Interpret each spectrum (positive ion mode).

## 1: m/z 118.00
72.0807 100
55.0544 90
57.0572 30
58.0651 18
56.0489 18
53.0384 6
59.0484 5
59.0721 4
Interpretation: Reads as inorganic or metal-containing ion. This scan alone may not settle the call. Confidence 0.78. Elutes at 1.3 min.

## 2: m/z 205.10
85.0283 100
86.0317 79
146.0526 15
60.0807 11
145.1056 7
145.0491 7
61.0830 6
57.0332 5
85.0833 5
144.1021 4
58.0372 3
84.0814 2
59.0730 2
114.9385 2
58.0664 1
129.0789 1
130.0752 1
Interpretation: Reads as inorganic or metal-containing ion. This scan alone may not settle the call. Confidence 0.78. Elutes at 1.3 min.

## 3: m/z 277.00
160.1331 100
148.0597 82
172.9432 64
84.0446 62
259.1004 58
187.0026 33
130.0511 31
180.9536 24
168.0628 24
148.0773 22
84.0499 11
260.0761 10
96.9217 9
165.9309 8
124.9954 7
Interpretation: Reads as inorganic or metal-containing ion. This scan alone may not settle the call. Confidence 0.78. Elutes at 1.3 min.

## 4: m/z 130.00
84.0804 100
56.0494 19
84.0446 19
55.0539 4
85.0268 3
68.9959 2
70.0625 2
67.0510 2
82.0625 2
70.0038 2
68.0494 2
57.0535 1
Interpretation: Reads as inorganic or metal-containing ion. This scan alone may not settle the call. Confidence 0.78. Elutes at 1.3 min.

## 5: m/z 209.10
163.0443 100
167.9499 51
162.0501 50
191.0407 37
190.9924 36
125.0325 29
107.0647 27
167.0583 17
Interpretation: Reads as inorganic or metal-containing ion. This scan alone may not settle the call. Confidence 0.78. Elutes at 1.3 min.

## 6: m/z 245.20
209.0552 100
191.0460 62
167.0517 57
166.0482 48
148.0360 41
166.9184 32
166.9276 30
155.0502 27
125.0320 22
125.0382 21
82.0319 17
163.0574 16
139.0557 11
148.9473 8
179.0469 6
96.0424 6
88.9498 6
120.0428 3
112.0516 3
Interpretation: Reads as inorganic or metal-containing ion. This scan alone may not settle the call. Confidence 0.78. Elutes at 1.3 min.

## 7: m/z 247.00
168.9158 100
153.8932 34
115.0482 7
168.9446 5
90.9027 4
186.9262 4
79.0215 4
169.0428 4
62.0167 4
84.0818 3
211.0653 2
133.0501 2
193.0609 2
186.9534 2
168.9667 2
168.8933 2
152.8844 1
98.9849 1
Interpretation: Reads as inorganic or metal-containing ion. Confidence 0.80. Elutes at 1.3 min.

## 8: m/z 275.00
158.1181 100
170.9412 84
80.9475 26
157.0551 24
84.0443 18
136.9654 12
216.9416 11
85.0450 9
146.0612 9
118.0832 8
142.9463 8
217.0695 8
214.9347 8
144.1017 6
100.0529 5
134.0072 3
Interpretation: Reads as inorganic or metal-containing ion. Confidence 0.80. Elutes at 1.3 min.

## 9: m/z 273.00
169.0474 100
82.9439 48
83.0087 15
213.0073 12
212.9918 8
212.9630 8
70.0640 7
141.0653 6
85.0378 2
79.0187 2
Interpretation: Reads as inorganic or metal-containing ion. This scan alone may not settle the call. Confidence 0.78. Elutes at 1.3 min.

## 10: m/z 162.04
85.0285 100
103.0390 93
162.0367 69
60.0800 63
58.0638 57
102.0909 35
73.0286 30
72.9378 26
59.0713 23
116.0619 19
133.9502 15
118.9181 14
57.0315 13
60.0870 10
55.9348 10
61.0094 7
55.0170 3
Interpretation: By mass alone: 103.0390 C4H7O3+, 85.0285 C4H5O2+, 73.0286 C3H5O2+. Elutes at 1.3 min.

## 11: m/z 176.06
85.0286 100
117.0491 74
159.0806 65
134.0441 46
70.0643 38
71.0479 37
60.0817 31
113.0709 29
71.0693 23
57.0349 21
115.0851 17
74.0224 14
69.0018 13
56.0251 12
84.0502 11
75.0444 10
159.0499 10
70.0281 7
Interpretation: Reads as inorganic or metal-containing ion. This scan alone may not settle the call. Confidence 0.78. Elutes at 1.3 min.

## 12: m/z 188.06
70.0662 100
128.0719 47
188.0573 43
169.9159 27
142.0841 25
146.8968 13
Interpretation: Reads as inorganic or metal-containing ion. This scan alone may not settle the call. Confidence 0.78. Elutes at 1.3 min.

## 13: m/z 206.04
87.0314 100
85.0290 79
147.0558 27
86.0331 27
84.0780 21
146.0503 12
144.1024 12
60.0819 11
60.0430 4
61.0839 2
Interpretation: Reads as inorganic or metal-containing ion. This scan alone may not settle the call. Confidence 0.78. Elutes at 1.3 min.

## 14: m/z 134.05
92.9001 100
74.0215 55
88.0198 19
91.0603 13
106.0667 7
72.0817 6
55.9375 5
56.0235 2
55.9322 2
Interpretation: Reads as inorganic or metal-containing ion. This scan alone may not settle the call. Confidence 0.78. Elutes at 1.3 min.

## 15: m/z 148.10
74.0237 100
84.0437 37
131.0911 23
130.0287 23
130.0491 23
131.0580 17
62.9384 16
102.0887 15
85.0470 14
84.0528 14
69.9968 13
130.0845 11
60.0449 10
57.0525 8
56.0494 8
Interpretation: Reads as inorganic or metal-containing ion. This scan alone may not settle the call. Confidence 0.78. Elutes at 1.3 min.

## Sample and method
Organism or sample type: Mus musculus
Mass spectrometer: ABI Sciex 5600 TripleTOF
Sample: treatment: none (chow diet); material: serum; genotype: Ahr knockout (Ahr-/-); chromatography: Reversed phase; ACQUITY UPLC BEH C18 (100 x 2.1mm,1.7um)
Dataset: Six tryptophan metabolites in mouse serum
